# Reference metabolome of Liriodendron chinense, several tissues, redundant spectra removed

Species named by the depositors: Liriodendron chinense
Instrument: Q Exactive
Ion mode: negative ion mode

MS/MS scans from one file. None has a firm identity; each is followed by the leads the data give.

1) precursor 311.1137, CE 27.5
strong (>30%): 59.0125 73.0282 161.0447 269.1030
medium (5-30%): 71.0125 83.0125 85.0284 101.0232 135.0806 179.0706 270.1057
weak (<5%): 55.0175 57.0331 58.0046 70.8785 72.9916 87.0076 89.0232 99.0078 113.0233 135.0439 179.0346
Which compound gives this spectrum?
C15H19O7-; most likely C15H20O7 as [M-H]-. No structure assigned.

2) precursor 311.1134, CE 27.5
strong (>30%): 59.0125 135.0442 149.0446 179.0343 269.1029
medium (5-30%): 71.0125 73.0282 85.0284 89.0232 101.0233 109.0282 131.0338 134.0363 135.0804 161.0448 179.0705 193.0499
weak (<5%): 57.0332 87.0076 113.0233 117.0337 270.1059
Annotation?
C15H19O7-; most likely C15H20O7 as [M-H]-. No structure assigned.

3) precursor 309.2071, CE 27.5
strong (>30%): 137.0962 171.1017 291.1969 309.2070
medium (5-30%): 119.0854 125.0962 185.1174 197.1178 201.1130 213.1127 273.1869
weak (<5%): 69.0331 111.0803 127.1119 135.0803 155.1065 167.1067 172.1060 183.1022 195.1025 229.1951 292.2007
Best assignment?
Tentative composition C18H29O4-. The call may need more than this one scan.

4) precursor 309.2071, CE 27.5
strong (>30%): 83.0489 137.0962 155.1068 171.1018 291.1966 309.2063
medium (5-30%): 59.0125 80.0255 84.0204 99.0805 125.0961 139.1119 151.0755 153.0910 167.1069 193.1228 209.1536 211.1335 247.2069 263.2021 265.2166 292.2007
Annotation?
Tentative composition C18H29O4-. The call may need more than this one scan.

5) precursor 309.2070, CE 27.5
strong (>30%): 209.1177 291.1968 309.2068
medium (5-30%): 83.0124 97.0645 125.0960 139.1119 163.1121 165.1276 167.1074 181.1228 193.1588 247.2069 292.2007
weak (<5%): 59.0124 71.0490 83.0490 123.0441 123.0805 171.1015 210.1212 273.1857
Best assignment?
Tentative composition C18H29O4-. The call may need more than this one scan. Estimated probability 0.54.
Annotated peaks: 309.2068 precursor; 291.1968 C18H27O3- (H2O lost); 273.1857 C18H25O2- (2 H2O lost); 247.2069 C17H27O- (CH2O3 lost); 209.1177 C12H17O3- (C6H12O lost); 181.1228 C11H17O2- (C7H12O2 lost); 167.1074 C10H15O2- (C8H14O2 lost); 163.1121 C11H15O- (C7H14O3 lost)

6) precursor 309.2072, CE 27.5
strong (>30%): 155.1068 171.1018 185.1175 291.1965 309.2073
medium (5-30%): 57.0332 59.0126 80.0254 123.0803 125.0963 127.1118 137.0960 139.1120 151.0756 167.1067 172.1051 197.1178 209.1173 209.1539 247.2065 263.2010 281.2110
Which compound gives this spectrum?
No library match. No formula scored well. Mass differences fit H2O to 291.1965, CH2O2 to 263.2010. By mass alone: 80.0254 C3H2N3-.

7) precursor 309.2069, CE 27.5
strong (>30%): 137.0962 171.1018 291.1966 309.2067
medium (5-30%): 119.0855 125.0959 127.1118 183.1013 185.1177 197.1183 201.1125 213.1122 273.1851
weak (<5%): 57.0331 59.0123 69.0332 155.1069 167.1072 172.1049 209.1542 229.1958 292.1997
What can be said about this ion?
Tentative composition C18H29O4-. The call may need more than this one scan.

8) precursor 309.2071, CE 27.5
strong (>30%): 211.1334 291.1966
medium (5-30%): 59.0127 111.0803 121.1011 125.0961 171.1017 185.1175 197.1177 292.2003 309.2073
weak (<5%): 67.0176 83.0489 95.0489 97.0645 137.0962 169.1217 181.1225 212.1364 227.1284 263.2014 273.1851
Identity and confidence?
Tentative composition C18H29O4-. The call may need more than this one scan. Estimated probability 0.68.
Annotated peaks: 309.2073 precursor; 291.1966 C18H27O3- (H2O lost); 211.1334 C12H19O3- (C6H10O lost); 197.1177 C11H17O3- (C7H12O lost)

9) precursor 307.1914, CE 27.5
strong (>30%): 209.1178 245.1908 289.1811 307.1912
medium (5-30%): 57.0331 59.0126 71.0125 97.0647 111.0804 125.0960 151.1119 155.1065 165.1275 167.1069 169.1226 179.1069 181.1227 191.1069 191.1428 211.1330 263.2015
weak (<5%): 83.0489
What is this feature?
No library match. No formula scored well. Mass differences fit H2O to 289.1811, CO2 to 263.2015.

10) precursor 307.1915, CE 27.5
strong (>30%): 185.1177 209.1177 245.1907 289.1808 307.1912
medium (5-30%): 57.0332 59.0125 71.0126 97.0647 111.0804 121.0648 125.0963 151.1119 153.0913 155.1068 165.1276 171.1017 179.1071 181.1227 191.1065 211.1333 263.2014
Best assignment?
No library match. No formula scored well. Mass differences fit H2O to 289.1808, CO2 to 263.2014.

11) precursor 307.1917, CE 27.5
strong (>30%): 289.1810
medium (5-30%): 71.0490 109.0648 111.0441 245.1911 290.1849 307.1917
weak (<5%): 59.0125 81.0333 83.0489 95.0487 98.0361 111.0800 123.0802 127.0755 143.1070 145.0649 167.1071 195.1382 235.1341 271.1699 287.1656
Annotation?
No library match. Ranked ion formulas (unconfirmed): C18H27O4- (score 0.90, explains 37%). Under C18H27O4-: fragment formulas: 289.1810 C18H25O3-, 245.1911 C17H25O-. Mass differences fit H2O to 289.1810.

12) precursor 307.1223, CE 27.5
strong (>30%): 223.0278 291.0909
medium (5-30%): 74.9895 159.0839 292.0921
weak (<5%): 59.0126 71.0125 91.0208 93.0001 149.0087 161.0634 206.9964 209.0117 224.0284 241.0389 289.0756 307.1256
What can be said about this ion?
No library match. Ranked ion formulas (unconfirmed): C13H23O6S- (score 0.17, explains 42%).

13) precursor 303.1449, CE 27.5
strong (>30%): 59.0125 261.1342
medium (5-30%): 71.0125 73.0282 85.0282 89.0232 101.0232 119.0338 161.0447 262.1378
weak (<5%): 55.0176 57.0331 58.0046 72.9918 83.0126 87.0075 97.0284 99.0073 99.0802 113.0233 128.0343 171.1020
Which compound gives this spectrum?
C14H23O7-; most likely C14H24O7 as [M-H]-. No structure assigned.

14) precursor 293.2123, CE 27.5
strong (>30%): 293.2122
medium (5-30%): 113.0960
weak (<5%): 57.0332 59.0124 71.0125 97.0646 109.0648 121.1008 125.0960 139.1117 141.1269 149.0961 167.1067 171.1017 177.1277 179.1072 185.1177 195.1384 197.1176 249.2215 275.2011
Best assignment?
Tentative composition C18H29O3-. The call may need more than this one scan.

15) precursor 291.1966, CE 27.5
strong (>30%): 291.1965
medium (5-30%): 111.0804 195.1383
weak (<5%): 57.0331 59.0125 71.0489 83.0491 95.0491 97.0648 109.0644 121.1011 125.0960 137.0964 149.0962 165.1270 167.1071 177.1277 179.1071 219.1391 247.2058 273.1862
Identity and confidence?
Tentative composition C18H27O3-. The call may need more than this one scan.

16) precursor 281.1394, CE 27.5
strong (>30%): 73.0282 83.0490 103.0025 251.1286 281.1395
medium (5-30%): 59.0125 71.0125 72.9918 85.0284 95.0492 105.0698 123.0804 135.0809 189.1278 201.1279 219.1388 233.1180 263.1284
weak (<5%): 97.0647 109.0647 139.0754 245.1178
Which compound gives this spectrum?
The ion is C15H21O5-.

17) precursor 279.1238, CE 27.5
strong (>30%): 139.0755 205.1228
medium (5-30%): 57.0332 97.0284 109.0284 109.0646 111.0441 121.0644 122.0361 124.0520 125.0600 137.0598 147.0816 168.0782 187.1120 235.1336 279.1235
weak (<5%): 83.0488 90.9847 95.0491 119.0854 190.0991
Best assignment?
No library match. No formula scored well. Mass differences fit C2H2O3 to 205.1228. By mass alone: 124.0520 C5H6N3O-, 122.0361 C5H4N3O-.

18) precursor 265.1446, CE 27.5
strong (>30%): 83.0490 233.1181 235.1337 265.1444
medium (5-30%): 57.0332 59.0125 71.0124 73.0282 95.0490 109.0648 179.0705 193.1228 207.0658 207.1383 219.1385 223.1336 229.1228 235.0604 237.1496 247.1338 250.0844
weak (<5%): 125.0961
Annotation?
The ion is C15H21O4-. Estimated probability 1.00.
Annotated peaks: 265.1444 precursor; 247.1338 C15H19O3- (H2O lost); 237.1496 C14H21O3- (CO lost); 235.1337 C14H19O3- (CH2O lost); 233.1181 C14H17O3- (CH4O lost); 229.1228 C15H17O2- (2 H2O lost); 223.1336 C13H19O3- (C2H2O lost); 219.1385 C14H19O2- (CH2O2 lost); 207.1383 C13H19O2- (C2H2O2 lost); 207.0658 C11H11O4- (C4H10 lost); 193.1228 C12H17O2- (C3H4O2 lost)

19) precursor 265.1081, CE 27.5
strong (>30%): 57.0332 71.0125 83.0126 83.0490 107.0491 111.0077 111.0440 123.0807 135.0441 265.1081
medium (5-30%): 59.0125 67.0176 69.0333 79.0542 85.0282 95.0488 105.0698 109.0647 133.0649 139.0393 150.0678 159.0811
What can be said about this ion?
The ion is C14H17O5-.

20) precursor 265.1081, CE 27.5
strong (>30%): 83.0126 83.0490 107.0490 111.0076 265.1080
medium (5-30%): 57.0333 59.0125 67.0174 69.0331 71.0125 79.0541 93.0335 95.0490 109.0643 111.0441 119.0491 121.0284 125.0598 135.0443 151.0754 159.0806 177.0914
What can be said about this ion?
The ion is C14H17O5-.

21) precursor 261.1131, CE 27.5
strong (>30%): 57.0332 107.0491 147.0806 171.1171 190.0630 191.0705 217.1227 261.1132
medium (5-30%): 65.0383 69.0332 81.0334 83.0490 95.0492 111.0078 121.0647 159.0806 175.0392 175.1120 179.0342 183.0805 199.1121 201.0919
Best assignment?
The ion is C15H17O4-.

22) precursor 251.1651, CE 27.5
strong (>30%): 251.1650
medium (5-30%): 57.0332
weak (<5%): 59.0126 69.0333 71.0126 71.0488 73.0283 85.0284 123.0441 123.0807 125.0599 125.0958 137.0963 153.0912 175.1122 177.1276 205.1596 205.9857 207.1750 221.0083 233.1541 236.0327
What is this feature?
The ion is C15H23O3-.
